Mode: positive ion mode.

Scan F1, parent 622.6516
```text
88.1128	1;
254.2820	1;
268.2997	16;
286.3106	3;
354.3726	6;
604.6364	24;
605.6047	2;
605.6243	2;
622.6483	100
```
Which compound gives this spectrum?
Ion C41H84NO2+, likely [M+H]+ of C41H83NO2; structure open. Class: Fatty Acyls. Observed at 9.1 min.
Peaks: 88.1128 C5H14N+ | 268.2997 C18H38N+ | 286.3106 C18H40NO+ | 354.3726 C23H48NO+ | 605.6243 C41H81O2+ (NH3 lost) | 622.6483 C41H84NO2+ precursor
Ranked candidates for C41H83NO2 [M+H]+: CCCCCCCCCCCCCCCCCCCCCCC(=O)NC(C)C(O)CCCCCCCCCCCCCCC (in silico) 19% | none of these 81%

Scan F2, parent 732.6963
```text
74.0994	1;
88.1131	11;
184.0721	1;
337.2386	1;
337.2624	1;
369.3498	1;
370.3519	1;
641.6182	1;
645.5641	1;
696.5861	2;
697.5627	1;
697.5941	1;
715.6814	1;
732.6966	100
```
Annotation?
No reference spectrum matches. Candidate ion formulas, none certain: C46H90N3O3+ (49% of fragment height). Small ions: 88.1131 C5H14N+. Observed at 9.2 min.

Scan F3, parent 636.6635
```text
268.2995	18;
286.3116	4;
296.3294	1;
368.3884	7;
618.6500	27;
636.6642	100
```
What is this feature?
The ion is C42H86NO2+. Observed at 9.2 min.
Peaks: 268.2995 C18H38N+ | 286.3116 C18H40NO+ | 368.3884 C24H50NO+ | 636.6642 C42H86NO2+ precursor

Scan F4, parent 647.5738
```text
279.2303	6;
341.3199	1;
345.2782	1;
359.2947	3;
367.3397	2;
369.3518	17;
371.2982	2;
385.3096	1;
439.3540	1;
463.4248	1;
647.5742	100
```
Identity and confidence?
A weak lead: CE 18:3, C45H74O2, [M+H]+. Observed at 9.2 min.
Peaks: 341.3199 C25H41+ | 345.2782 C23H37O2+ | 359.2947 C24H39O2+ | 369.3518 C27H45+ | 385.3096 C26H41O2+ | 647.5742 C45H75O2+ precursor

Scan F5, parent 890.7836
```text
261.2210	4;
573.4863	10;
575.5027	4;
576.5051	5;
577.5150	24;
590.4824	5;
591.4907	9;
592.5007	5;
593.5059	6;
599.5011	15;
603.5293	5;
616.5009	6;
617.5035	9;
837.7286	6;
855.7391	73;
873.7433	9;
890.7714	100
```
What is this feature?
Tentative composition C55H104NO7+. A better scan would help confirm this. Observed at 9.3 min.

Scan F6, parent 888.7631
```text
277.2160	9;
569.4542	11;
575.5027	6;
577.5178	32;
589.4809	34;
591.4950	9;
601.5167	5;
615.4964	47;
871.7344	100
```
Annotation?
The ion is C55H102NO7+. Class: Glycerolipids. Observed at 9.4 min.
Peaks: 277.2160 C18H29O2+ | 575.5027 C37H67O4+ | 577.5178 C37H69O4+ | 589.4809 C37H65O5+ | 601.5167 C39H69O4+ | 615.4964 C39H67O5+

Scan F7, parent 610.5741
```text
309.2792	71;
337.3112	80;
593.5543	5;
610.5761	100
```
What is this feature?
Tentative composition C38H76NO4+. Observed at 9.4 min.
Peaks: 309.2792 C20H37O2+ | 337.3112 C22H41O2+ | 593.5543 C38H73O4+ (NH3 lost) | 610.5761 C38H76NO4+ precursor

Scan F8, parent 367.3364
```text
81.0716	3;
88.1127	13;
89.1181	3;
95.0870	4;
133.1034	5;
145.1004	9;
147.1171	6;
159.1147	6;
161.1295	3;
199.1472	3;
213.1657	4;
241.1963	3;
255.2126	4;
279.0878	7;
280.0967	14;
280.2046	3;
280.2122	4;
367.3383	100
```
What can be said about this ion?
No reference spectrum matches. Formula: undetermined. Small ions: 147.1171 C11H15+, 88.1127 C5H14N+. Observed at 9.4 min.

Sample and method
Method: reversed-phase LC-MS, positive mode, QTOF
Run type: pooled QC
Project: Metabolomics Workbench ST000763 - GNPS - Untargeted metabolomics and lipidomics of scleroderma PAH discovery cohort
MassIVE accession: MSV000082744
